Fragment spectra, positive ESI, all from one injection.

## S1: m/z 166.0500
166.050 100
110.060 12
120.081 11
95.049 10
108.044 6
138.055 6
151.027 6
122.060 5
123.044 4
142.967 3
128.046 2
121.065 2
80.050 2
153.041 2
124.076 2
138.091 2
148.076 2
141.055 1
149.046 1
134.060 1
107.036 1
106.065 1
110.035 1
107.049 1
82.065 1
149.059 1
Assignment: Ion C8H8NO3+, likely [M+H]+ of C8H7NO3; structure open. It comes off at 185 s.
Possible structures for C8H7NO3 [M+H]+ (probability): Coixol, COc1ccc2nc(O)oc2c1: 0.45; 5-methoxy-3H-1,3-benzoxazol-2-one, COc1ccc2oc(=O)[nH]c2c1: 0.11; something else: 0.44

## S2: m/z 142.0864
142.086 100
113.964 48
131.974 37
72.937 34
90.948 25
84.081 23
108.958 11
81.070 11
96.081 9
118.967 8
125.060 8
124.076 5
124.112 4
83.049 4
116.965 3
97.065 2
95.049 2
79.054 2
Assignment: Tentative composition C7H12NO2+. It comes off at 185 s.

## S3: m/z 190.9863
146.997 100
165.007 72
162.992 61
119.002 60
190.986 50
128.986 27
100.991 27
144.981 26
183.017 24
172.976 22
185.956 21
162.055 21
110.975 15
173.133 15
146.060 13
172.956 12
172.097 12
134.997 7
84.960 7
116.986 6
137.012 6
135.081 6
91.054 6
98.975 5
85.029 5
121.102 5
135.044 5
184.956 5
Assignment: Likely calcium adduct ion: CaC4H7O6+. It comes off at 187 s.

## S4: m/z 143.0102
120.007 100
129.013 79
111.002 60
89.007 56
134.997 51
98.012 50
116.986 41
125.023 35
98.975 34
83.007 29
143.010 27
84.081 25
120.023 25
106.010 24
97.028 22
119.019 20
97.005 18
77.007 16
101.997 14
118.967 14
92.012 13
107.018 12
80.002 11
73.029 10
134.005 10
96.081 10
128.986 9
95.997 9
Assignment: Precursor loses CH2O2 to 97.005. It comes off at 187 s.

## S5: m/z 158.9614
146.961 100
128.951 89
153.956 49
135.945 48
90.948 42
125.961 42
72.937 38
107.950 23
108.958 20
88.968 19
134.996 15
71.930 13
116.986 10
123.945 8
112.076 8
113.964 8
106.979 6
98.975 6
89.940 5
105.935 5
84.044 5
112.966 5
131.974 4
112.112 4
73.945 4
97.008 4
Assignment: Reads as inorganic or metal-containing ion. It comes off at 193 s.

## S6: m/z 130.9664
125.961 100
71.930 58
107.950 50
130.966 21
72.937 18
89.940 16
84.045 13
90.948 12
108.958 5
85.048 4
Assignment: Reads as inorganic or metal-containing ion. It comes off at 193 s.

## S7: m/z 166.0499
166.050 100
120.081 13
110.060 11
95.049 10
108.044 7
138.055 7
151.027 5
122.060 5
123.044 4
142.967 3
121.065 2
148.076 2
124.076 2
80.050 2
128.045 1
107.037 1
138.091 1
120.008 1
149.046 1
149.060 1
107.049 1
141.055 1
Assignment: Ion C8H8NO3+, likely [M+H]+ of C8H7NO3; structure open. It comes off at 195 s.
Possible structures for C8H7NO3 [M+H]+ (probability): Coixol, COc1ccc2nc(O)oc2c1: 0.46; 5-methoxy-3H-1,3-benzoxazol-2-one, COc1ccc2oc(=O)[nH]c2c1: 0.11; something else: 0.43

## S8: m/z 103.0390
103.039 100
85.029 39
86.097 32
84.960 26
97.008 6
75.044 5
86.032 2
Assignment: Precursor loses H2O to 85.029, CO to 75.044. Small ions: 85.029 C4H5O2+, 75.044 C3H7O2+. It comes off at 195 s.

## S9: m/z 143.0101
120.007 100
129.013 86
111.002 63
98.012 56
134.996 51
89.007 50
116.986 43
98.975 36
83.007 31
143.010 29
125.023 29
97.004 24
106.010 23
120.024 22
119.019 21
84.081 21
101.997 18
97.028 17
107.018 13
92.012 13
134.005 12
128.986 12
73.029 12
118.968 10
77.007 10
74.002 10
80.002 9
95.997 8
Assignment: Precursor loses CH2O2 to 97.004. It comes off at 196 s.

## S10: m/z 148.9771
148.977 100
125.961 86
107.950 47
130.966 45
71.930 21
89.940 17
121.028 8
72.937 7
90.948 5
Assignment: Likely iron adduct ion: FeC2H7NO3+. It comes off at 196 s.

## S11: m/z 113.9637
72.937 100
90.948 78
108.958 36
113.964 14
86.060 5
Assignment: Likely iron adduct ion: FeC2H4NO+. It comes off at 197 s.

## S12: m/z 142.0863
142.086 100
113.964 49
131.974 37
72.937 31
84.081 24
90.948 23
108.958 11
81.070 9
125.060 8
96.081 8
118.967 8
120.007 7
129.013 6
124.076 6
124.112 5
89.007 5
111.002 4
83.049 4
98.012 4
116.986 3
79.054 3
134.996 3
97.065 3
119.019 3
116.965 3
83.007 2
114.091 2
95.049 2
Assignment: Tentative composition C7H12NO2+. It comes off at 197 s.

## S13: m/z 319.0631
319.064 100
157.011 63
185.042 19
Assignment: Tentative composition C10H16NaO10+. This ion alone may not settle the call. It comes off at 198 s.

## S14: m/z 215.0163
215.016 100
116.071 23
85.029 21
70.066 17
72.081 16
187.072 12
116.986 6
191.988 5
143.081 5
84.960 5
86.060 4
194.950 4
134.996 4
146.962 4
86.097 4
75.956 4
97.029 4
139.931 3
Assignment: Reads as inorganic or metal-containing ion. A better scan would help confirm this. It comes off at 198 s.

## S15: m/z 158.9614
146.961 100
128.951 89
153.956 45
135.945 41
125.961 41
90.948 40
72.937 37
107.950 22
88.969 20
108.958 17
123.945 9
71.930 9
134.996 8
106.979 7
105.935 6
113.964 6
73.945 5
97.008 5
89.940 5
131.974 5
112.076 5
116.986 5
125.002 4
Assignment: Reads as inorganic or metal-containing ion. It comes off at 202 s.

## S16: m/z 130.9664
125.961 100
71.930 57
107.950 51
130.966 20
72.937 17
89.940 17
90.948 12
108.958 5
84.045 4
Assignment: Reads as inorganic or metal-containing ion. It comes off at 202 s.

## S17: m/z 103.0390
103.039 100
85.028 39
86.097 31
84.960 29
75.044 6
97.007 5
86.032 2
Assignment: Precursor loses H2O to 85.028, CO to 75.044. Small ions: 85.028 C4H5O2+, 75.044 C3H7O2+. It comes off at 204 s.

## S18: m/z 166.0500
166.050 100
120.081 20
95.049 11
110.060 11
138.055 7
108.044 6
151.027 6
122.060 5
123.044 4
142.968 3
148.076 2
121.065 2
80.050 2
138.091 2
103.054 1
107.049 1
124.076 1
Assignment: Ion C8H8NO3+, likely [M+H]+ of C8H7NO3; structure open. It comes off at 205 s.
Possible structures for C8H7NO3 [M+H]+ (probability): Coixol, COc1ccc2nc(O)oc2c1: 0.46; 5-methoxy-3H-1,3-benzoxazol-2-one, COc1ccc2oc(=O)[nH]c2c1: 0.11; something else: 0.43

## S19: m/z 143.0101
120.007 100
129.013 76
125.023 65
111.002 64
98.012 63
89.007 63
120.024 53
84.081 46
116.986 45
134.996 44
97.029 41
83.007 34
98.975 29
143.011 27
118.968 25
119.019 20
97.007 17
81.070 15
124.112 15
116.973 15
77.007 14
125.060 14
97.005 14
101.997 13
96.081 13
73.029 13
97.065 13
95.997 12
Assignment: Precursor loses CH2O2 to 97.005. It comes off at 205 s.

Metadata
Organism or sample type: Solanum lycopersicum
MS platform: Q Exactive
Method: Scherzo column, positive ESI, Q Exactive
Material: Seedling
Extract: methanol-water (1:1)
Time: 3 days post planting
Project: Tomato Endophyte Positive Mode
